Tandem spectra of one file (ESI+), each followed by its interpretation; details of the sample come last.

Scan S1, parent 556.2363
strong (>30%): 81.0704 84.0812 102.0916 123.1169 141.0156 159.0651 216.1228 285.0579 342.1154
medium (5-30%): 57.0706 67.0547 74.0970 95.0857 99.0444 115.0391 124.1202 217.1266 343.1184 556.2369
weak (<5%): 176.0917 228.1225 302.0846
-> Fragments with one fitting formula: 123.1169 C9H15+, 115.0391 C5H7O3+, 102.0916 C5H12NO+, 99.0444 C5H7O2+, 95.0857 C7H11+, 84.0812 C5H10N+, 81.0704 C6H9+, 74.0970 C4H12N+, 67.0547 C5H7+. RT 5.3 min.

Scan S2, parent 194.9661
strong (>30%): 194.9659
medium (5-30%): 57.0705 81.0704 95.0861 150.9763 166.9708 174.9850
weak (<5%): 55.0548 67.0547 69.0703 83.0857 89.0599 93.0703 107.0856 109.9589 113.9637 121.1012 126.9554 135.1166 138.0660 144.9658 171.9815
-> Precursor loses CO to 166.9708, CO2 to 150.9763. RT 5.3 min.

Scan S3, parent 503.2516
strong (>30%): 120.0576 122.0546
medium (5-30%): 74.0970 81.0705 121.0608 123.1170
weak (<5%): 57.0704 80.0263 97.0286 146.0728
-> Fragments with one fitting formula: 123.1170 C9H15+, 81.0705 C6H9+, 74.0970 C4H12N+. RT 5.3 min.

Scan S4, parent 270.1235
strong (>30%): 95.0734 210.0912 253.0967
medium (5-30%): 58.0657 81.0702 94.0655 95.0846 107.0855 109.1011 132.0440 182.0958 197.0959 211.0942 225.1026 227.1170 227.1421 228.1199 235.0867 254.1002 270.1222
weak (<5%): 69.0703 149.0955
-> C15H16N3O2+; most likely C15H15N3O2 as [M+H]+. No structure assigned. RT 5.3 min.
Annotated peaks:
  270.1222: C15H16N3O2+ (precursor)
  253.0967: C15H13N2O2+ (NH3 lost)
  235.0867: C15H11N2O+ (H2O + NH3 lost)
  225.1026: C14H13N2O+ (CH3NO lost)
  210.0912: C14H12NO+ (CH4N2O lost)
  197.0959: C14H13O+ (CH3N3O lost)
  182.0958: C13H12N+ (C2H4N2O2 lost)
  149.0955: C10H13O+ (C5H3N3O lost)
  132.0440: C8H6NO+ (C7H10N2O lost)
  107.0855: C8H11+ (C7H5N3O2 lost)
  94.0655: C6H8N+ (C9H8N2O2 lost)
  81.0702: C6H9+ (C9H7N3O2 lost)
  69.0703: C5H9+
  58.0657: C3H8N+

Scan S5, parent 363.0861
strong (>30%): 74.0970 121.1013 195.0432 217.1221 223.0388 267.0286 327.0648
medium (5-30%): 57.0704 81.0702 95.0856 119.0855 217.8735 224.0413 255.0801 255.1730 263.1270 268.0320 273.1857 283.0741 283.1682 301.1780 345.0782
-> Best ion formula, uncertain: C21H15O6+. RT 5.3 min.

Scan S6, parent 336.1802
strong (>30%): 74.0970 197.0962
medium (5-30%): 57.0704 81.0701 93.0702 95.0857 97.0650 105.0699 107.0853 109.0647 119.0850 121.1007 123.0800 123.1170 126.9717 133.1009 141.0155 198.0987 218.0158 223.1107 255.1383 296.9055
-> Best ion formula, uncertain: C18H26NO5+. RT 5.3 min.
Annotated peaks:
  255.1383: C17H19O2+ (CH7NO3 lost)
  123.1170: C9H15+
  123.0800: C8H11O+
  119.0850: C9H11+
  109.0647: C7H9O+
  107.0853: C8H11+
  105.0699: C8H9+
  97.0650: C6H9O+
  95.0857: C7H11+
  93.0702: C7H9+
  81.0701: C6H9+
  57.0704: C4H9+

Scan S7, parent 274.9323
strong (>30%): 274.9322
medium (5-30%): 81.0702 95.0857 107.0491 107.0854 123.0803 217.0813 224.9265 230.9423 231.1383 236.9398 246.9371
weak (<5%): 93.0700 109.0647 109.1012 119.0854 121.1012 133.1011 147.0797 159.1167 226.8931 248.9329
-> Precursor loses CO to 246.9371, CO2 to 230.9423. RT 5.3 min.

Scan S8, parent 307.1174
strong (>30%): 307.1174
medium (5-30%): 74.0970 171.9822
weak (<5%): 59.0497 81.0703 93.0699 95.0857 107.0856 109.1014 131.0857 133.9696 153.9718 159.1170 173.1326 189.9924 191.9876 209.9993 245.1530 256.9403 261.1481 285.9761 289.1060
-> Best ion formula, uncertain: C16H19O6+. RT 5.3 min.
Annotated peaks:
  307.1174: C16H19O6+ (precursor)
  173.1326: C13H17+ (C3H2O6 lost)
  159.1170: C12H15+ (C4H4O6 lost)
  131.0857: C10H11+ (C6H8O6 lost)
  109.1014: C8H13+ (C8H6O6 lost)
  107.0856: C8H11+
  95.0857: C7H11+
  93.0699: C7H9+
  81.0703: C6H9+
  59.0497: C3H7O+

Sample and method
Source given for the study: environmental samples
MS platform: Q Exactive HF
Preparation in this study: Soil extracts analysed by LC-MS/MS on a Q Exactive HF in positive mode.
Method: positive mode LC-MS/MS, Q Exactive HF
Setting: forest
Material: forest soil
Study: Tuebingen Forest Soil Meta-Metabolome
